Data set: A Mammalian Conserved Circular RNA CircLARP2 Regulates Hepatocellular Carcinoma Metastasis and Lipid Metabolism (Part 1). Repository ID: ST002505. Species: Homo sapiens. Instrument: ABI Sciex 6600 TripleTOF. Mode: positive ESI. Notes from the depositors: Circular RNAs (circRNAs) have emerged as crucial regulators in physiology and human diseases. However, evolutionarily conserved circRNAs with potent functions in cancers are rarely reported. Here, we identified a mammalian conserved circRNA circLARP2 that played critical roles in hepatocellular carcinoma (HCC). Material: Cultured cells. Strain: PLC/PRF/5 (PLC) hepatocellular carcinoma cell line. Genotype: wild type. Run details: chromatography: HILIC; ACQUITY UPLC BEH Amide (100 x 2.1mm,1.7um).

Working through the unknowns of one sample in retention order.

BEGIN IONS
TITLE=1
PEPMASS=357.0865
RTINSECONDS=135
329.103 500
269.033 500 C12H10N2NaO2S+
263.008 500 C9H8N2NaO4S+
258.262 999
251.037 500 C12H11O4S+
198.049 999
182.025 999
133.089 999
89.056 500
71.087 500
57.071 500 C4H9+
END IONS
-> [M+Na]+ of C16H18N2O4S; a weak lead is Penicillin G, CC1(C)SC2C(NC(=O)Cc3ccccc3)C(=O)N2C1C(=O)O or something close to it. (p = 0.64).
Ranked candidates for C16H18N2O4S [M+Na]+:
  Penicillin G, CC1(C)SC2C(NC(=O)Cc3ccccc3)C(=O)N2C1C(=O)O (0.64)
  other (0.36)

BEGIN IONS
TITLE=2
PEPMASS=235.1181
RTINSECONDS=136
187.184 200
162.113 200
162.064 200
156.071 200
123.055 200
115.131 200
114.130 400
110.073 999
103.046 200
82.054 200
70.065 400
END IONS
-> [M+H]+ of C11H14N4O2; best candidate, uncertain: Cyclo(his-pro), O=C1C(Cc2cnc[nH]2)N=C(O)C2CCCN12. The spectrum may be mixed.

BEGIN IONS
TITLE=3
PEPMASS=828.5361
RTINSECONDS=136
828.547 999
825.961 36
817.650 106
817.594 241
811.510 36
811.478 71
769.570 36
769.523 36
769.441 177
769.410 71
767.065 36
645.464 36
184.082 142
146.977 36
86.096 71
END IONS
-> Neutral losses: NH3 to 811.510. Low-mass fragments fit 86.096 C5H12N+. Often a marker: 86.096 (leucine or isoleucine immonium); isomers are possible.

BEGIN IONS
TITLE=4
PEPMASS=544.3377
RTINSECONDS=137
485.281 74
485.262 222 C25H42O7P+
485.216 74
184.072 999 C5H15NO4P+
146.977 74
106.107 74
104.106 297 C5H14NO+
END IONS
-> Probably LPC 20:4, C28H50NO7P, as [M+H]+. (p = 0.89)

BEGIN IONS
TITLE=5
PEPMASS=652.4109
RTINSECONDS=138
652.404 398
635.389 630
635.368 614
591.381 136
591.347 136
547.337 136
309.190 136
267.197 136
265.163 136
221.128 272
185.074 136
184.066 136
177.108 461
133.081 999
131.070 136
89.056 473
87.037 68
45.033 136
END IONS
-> Tentative composition C28H62NO15+. A better scan would help confirm this.

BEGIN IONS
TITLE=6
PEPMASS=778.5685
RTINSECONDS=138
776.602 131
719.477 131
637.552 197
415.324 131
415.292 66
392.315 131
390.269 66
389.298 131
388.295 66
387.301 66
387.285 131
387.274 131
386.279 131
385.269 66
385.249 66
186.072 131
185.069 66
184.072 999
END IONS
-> Tentative composition C45H79NO7P+. What was isolated is the M+2 isotope of that ion. (p = 0.59)

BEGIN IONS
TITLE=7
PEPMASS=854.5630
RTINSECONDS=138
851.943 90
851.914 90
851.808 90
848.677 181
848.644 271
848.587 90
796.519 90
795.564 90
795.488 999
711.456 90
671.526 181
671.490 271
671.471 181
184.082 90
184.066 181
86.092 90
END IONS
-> Tentative composition C48H82NNaO8P+. Another ion of the same compound would help confirm this.

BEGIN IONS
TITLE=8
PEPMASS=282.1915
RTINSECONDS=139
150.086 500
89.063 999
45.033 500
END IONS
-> Tentative composition C12H28NO6+. A better scan would help confirm this. Much of the strong signal is not assigned to this ion.

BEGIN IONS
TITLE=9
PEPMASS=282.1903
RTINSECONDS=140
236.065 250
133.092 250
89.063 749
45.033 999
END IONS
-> Tentative composition C12H28NO6+. A better scan would help confirm this. Much of the strong signal is not assigned to this ion.

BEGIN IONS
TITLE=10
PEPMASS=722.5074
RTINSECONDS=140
704.468 179
581.482 179
482.255 179
364.254 714
361.269 179
359.288 179
359.256 999 C23H35O3+
185.128 179
185.069 179
184.074 714
171.108 179
97.099 179
95.081 179
END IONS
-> Tentative composition C41H73NO7P+. Class: Glycerophospholipids. (p = 0.83)

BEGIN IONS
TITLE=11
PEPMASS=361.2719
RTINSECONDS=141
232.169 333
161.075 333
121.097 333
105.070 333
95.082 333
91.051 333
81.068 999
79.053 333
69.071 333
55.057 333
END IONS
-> Tentative composition C23H37O3+. Possibly formed in the source. Much of the strong signal is not assigned to this ion.

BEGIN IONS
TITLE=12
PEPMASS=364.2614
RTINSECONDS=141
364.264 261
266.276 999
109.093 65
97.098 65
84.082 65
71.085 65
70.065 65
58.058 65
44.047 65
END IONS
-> Tentative composition C18H39NO4P+. A better scan would help confirm this. Much of the strong signal is not assigned to this ion.

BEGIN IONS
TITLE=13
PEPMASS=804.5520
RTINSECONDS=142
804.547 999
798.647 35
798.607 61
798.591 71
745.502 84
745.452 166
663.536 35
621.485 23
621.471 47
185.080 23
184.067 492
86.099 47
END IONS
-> Composition C46H79NO8P+; not identified further. A better scan would help confirm this.

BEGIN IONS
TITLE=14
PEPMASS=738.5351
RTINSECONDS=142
738.535 999 C40H78NNaO7P+ precursor
679.518 94
679.466 270 C37H69NaO7P+
597.494 189
597.442 47 C38H62O3P+
378.267 141
361.280 47
361.267 236
184.076 189 C12H10NO+
146.980 47
86.092 47
END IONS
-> Probably PC O-32:2, C40H78NO7P, as [M+Na]+. Another ion of the same compound would help confirm this. (p = 0.73)

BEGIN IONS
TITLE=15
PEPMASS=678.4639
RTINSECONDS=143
678.474 395 C35H69NO9P+ precursor
185.071 45
184.076 999 C12H10NO+
END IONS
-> Probably PC 27:1;O, C35H68NO9P, as [M+H]+. (p = 0.71) The spectrum may be mixed.

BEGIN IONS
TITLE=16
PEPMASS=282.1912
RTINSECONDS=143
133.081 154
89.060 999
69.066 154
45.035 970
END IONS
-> Likely formula C12H24O6 ([M+NH4]+, ion C12H28NO6+). Much of the strong signal is not assigned to this ion.

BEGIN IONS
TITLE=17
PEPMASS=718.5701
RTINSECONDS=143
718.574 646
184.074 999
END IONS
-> Probably PC O-32:1, C40H80NO7P, as [M+H]+. A better scan would help confirm this. (p = 0.81)

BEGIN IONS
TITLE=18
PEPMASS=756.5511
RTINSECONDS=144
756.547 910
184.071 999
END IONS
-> Composition C42H79NO8P+; not identified further. A better scan would help confirm this.

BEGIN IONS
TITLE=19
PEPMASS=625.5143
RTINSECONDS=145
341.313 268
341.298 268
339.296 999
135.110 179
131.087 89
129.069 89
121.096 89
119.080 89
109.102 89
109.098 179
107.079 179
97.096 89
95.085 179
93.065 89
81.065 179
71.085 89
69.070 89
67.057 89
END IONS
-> Tentative composition C39H70NaO4+. Another ion of the same compound would help confirm this.

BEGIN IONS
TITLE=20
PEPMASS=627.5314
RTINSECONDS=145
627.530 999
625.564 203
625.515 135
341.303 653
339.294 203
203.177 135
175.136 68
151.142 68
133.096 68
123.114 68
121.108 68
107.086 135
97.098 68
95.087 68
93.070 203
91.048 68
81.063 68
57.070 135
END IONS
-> Tentative composition C41H71O4+. The call may need more than this one scan.

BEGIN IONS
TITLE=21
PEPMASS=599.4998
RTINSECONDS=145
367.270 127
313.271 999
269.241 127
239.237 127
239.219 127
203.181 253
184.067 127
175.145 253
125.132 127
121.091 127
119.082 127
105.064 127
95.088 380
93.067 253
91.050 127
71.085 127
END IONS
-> Low-mass fragments fit 125.132 C9H17+, 105.064 C3H9N2O2+, 71.085 C5H11+.

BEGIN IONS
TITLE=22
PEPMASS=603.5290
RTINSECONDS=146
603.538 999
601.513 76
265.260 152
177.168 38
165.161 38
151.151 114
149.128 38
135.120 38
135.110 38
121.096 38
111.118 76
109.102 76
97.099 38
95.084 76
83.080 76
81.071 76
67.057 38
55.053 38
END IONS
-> Tentative composition C39H71O4+. A better scan would help confirm this.

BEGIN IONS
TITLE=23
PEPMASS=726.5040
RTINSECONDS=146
726.510 999 C40H73NO8P+ precursor
692.589 106
692.529 106
667.481 159
667.441 264
667.423 264
585.536 159
585.513 212
543.440 106 C35H59O4+
543.414 106 C31H60O5P+
364.251 106
363.295 278
363.278 264
362.280 159 C19H41NO3P+
361.273 106 C23H37O3+
337.265 106
184.069 354
44.049 53 C2H6N+
END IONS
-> Tentative composition C40H73NO8P+. Class: Glycerophospholipids. (p = 0.64) The spectrum may be mixed.

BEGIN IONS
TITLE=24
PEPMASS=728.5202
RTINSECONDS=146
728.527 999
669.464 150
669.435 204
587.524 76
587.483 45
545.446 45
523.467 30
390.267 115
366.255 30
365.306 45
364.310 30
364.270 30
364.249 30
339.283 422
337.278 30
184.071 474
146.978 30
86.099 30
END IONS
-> Tentative composition C40H75NO8P+.

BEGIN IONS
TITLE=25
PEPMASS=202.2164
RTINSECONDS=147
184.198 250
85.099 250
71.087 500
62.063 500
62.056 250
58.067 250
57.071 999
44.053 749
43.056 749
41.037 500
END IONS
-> Composition C12H28NO+; not identified further. A better scan would help confirm this. Much of the strong signal is not assigned to this ion.
